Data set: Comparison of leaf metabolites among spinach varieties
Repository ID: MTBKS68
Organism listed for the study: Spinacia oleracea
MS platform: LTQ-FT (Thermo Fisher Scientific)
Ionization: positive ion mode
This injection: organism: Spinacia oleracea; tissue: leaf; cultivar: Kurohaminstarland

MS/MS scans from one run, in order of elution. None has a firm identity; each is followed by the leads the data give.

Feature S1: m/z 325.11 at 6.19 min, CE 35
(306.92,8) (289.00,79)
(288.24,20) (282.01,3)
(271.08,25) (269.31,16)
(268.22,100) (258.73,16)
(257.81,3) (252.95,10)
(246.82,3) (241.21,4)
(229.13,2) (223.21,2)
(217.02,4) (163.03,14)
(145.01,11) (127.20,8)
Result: Ion formula probably C12H21O10+. The call may need more than this one scan.

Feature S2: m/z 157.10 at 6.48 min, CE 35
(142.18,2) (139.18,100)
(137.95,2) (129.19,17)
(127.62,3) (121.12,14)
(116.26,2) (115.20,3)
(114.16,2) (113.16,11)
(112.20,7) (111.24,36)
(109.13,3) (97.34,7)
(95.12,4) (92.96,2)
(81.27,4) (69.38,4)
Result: Ion formula probably C7H13N2O2+. The call may need more than this one scan.

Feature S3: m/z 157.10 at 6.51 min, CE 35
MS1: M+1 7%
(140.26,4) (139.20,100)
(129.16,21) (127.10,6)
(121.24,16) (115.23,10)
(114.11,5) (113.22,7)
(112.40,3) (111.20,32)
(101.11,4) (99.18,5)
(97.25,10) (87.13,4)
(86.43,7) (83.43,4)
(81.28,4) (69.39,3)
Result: Ion formula probably C7H13N2O2+. The call may need more than this one scan.

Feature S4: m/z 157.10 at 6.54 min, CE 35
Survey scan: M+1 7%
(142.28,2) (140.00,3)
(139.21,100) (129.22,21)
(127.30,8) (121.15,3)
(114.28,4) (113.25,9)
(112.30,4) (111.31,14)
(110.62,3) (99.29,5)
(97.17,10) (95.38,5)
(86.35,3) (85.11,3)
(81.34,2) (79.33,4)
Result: Ion formula probably C7H13N2O2+. The call may need more than this one scan.

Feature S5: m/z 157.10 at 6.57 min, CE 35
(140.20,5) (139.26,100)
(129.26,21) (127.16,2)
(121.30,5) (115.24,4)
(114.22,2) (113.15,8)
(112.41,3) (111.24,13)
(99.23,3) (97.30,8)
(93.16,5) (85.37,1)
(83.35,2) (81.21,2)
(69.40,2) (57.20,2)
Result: Ion formula probably C7H13N2O2+. The call may need more than this one scan.

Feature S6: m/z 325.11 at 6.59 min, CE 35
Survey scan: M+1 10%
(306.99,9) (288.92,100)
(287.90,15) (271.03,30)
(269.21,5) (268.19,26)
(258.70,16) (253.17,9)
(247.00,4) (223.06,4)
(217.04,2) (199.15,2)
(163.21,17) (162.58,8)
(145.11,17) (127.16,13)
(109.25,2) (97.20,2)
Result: Ion formula probably C12H21O10+. The call may need more than this one scan.

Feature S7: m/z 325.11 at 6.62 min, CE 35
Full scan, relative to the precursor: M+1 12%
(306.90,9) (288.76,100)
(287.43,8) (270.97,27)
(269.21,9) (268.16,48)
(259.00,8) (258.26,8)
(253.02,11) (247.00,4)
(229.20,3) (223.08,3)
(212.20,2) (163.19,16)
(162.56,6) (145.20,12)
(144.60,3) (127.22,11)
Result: Ion formula probably C12H21O10+. The call may need more than this one scan.

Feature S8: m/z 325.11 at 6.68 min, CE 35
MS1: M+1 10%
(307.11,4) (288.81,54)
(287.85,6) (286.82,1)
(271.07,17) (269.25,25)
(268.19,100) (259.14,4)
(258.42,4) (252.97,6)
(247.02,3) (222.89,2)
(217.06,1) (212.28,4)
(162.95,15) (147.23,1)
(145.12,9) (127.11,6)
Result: Ion formula probably C12H21O10+. The call may need more than this one scan.
